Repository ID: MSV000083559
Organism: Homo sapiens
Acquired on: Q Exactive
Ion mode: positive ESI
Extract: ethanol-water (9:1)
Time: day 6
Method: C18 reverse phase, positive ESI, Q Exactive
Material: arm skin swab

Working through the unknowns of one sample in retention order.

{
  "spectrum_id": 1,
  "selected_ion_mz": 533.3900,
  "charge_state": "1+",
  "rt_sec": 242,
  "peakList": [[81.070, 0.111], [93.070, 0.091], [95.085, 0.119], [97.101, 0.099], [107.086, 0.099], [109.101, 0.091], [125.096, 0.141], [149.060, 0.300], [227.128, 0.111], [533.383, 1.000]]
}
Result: Fragments with one fitting formula: 109.101 C8H13+, 107.086 C8H11+, 97.101 C7H13+, 95.085 C7H11+, 93.070 C7H9+, 81.070 C6H9+. Formula: undetermined. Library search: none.

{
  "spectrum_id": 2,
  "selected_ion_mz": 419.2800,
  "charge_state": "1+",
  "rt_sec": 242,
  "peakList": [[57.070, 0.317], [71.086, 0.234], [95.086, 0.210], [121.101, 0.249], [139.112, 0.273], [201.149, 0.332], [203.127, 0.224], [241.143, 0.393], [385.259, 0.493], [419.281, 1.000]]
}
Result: Ion formula probably C25H39O5+. A better scan would help confirm this.
Peaks: m/z 57.070 C4H9+ | m/z 71.086 C5H11+ | m/z 95.086 C7H11+ | m/z 139.112 C9H15O+ | m/z 201.149 C11H21O3+ | m/z 203.127 C10H19O4+ | m/z 241.143 C13H21O4+ loss of C12H18O | m/z 419.281 C25H39O5+ precursor

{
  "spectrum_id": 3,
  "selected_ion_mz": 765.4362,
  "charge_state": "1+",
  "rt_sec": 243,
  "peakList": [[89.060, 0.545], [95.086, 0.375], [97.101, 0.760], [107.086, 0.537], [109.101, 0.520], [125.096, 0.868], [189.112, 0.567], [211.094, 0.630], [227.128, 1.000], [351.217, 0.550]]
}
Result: C39H66NaO13+; most likely C39H66O13 as [M+Na]+. No structure assigned. A better scan would help confirm this.
Peaks: m/z 89.060 C4H9O2+ | m/z 95.086 C7H11+ | m/z 97.101 C7H13+ | m/z 107.086 C8H11+ | m/z 109.101 C8H13+ | m/z 125.096 C8H13O+ | m/z 189.112 C9H17O4+ | m/z 211.094 C9H16NaO4+ | m/z 227.128 C12H19O4+ | m/z 351.217 C20H31O5+

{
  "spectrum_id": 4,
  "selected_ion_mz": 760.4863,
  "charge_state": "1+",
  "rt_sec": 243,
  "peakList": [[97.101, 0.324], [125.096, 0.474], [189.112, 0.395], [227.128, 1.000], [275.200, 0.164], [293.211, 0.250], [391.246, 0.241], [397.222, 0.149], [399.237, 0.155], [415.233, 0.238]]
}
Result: C39H70NO13+; most likely C39H66O13 as [M+NH4]+. No structure assigned.
Peaks: m/z 97.101 C7H13+ | m/z 125.096 C8H13O+ | m/z 189.112 C9H17O4+ | m/z 227.128 C12H19O4+ | m/z 275.200 C18H27O2+ | m/z 293.211 C18H29O3+ | m/z 391.246 C23H35O5+ | m/z 397.222 C21H33O7+ | m/z 399.237 C21H35O7+ | m/z 415.233 C21H35O8+

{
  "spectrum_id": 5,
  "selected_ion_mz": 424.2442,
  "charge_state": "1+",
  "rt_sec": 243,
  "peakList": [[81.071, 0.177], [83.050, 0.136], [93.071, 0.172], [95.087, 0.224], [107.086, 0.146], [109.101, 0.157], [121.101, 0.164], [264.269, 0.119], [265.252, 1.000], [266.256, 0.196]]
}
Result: Fragments with one fitting formula: 109.101 C8H13+, 107.086 C8H11+. Formula: undetermined. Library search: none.

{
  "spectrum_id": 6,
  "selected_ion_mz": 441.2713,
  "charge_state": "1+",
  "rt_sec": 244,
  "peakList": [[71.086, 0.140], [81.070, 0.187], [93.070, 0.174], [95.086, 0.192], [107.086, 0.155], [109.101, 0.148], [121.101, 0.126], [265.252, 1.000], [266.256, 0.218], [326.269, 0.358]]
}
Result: Fragments with one fitting formula: 109.101 C8H13+, 107.086 C8H11+, 95.086 C7H11+, 93.070 C7H9+, 81.070 C6H9+, 71.086 C5H11+. Candidate ion formulas, none certain: C21H37N4O6+ (score 0.08, explains 94%). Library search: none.

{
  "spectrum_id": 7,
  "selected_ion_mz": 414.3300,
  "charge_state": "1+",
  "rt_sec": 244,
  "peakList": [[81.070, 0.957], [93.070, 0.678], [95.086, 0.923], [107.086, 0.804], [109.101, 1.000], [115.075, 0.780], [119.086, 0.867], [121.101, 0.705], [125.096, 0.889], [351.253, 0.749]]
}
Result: Fragments with one fitting formula: 119.086 C9H11+, 109.101 C8H13+, 107.086 C8H11+, 95.086 C7H11+, 93.070 C7H9+, 81.070 C6H9+. Formula: undetermined. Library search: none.

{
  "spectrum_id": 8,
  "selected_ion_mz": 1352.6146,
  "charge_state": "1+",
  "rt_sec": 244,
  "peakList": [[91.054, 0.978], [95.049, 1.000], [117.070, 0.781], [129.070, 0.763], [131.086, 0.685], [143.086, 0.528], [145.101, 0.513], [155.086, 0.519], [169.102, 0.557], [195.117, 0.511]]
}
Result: Fragments with one fitting formula: 169.102 C13H13+, 155.086 C12H11+, 145.101 C11H13+, 143.086 C11H11+, 131.086 C10H11+, 129.070 C10H9+, 117.070 C9H9+, 91.054 C7H7+. Possible markers: 91.054 (benzyl or tropylium). Formula: undetermined. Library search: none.

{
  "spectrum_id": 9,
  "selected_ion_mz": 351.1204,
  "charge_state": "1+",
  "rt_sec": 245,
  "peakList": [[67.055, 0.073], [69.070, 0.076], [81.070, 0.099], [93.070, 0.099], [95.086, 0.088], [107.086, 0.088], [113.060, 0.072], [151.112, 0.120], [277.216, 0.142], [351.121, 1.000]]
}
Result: C19H20NaO5+; most likely C19H20O5 as [M+Na]+. No structure assigned. This ion alone may not settle the call.
Peaks: m/z 67.055 C5H7+ | m/z 69.070 C5H9+ | m/z 81.070 C6H9+ | m/z 93.070 C7H9+ | m/z 95.086 C7H11+ | m/z 107.086 C8H11+ | m/z 113.060 C6H9O2+ | m/z 151.112 C10H15O+ | m/z 351.121 C19H20NaO5+ precursor

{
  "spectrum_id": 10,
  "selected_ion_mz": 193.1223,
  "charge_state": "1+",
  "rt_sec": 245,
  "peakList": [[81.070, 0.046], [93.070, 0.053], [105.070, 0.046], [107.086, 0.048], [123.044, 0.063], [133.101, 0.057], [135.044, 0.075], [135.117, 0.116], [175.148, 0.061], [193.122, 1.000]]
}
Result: C12H17O2+; most likely C12H16O2 as [M+H]+. No structure assigned.
Peaks: m/z 81.070 C6H9+ loss of C6H8O2 | m/z 93.070 C7H9+ loss of C5H8O2 | m/z 105.070 C8H9+ loss of C4H8O2 | m/z 107.086 C8H11+ loss of C4H6O2 | m/z 123.044 C7H7O2+ loss of C5H10 | m/z 133.101 C10H13+ loss of C2H4O2 | m/z 135.044 C8H7O2+ loss of C4H10 | m/z 135.117 C10H15+ loss of C2H2O2 | m/z 193.122 C12H17O2+ precursor

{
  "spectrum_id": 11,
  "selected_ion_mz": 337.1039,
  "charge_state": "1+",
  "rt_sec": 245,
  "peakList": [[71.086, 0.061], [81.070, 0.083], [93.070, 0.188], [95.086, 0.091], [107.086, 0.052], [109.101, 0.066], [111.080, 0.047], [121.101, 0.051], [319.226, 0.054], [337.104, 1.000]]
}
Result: C18H18NaO5+; most likely C18H18O5 as [M+Na]+. No structure assigned.
Peaks: m/z 71.086 C5H11+ | m/z 81.070 C6H9+ | m/z 93.070 C7H9+ | m/z 95.086 C7H11+ | m/z 107.086 C8H11+ | m/z 109.101 C8H13+ | m/z 111.080 C7H11O+ | m/z 337.104 C18H18NaO5+ precursor

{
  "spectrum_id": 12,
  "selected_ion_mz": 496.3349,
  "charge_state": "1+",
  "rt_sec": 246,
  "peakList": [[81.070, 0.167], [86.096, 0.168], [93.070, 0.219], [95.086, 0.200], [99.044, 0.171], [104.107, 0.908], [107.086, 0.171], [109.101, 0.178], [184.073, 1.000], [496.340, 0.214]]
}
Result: Fragments with one fitting formula: 109.101 C8H13+, 107.086 C8H11+, 104.107 C5H14NO+, 95.086 C7H11+, 93.070 C7H9+, 86.096 C5H12N+, 81.070 C6H9+. Possible markers: 104.107 (choline). Formula: undetermined. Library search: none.

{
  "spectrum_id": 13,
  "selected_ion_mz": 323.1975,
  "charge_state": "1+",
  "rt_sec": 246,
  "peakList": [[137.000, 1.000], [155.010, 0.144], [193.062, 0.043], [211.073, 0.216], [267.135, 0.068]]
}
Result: Likely butyl 3-dibutoxyphosphorylpropanoate, CCCCOC(=O)CCP(=O)(OCCCC)OCCCC (C15H31O5P, [M+H]+). Likely class: Organic phosphonic acids and derivatives.
Candidates for C15H31O5P [M+H]+, with the chance of each: 73% butyl 3-dibutoxyphosphorylpropanoate, CCCCOC(=O)CCP(=O)(OCCCC)OCCCC | 27% none of these
Peaks: m/z 137.000 C3H6O4P+ loss of C12H26O | m/z 155.010 C3H8O5P+ loss of C12H24 | m/z 193.062 C7H14O4P+ loss of C8H18O | m/z 211.073 C7H16O5P+ loss of C8H16 | m/z 267.135 C11H24O5P+ loss of C4H8

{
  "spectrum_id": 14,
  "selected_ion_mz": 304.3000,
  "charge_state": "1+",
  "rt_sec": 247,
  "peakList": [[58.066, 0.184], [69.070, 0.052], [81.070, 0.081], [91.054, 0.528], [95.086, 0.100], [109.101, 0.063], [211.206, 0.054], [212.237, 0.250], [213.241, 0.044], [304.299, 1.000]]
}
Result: [M]+ of C21H38N; probably Benzododecinium, CCCCCCCCCCCC[N+](C)(C)Cc1ccccc1 or a near isomer. A better scan would help confirm this.
Candidates for C21H38N [M]+, with the chance of each: 73% Benzododecinium, CCCCCCCCCCCC[N+](C)(C)Cc1ccccc1 | 27% none of these
Peaks: m/z 58.066 C3H8N+ | m/z 69.070 C5H9+ | m/z 81.070 C6H9+ | m/z 91.054 C7H7+ | m/z 95.086 C7H11+ | m/z 109.101 C8H13+ loss of C13H25N | m/z 212.237 C14H30N+ loss of C7H8 | m/z 304.299 C21H38N+ precursor

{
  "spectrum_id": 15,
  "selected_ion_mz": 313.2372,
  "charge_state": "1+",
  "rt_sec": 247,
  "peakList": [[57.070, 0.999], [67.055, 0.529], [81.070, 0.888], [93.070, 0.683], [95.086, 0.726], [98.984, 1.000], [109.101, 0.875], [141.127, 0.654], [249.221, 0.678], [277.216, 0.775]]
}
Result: Composition C18H33O4+; not identified further.
Peaks: m/z 57.070 C4H9+ | m/z 67.055 C5H7+ | m/z 81.070 C6H9+ | m/z 93.070 C7H9+ | m/z 95.086 C7H11+ | m/z 109.101 C8H13+ | m/z 141.127 C9H17O+ loss of C9H16O3 | m/z 249.221 C17H29O+ loss of CH2O2 + H2O | m/z 277.216 C18H29O2+ loss of 2 H2O
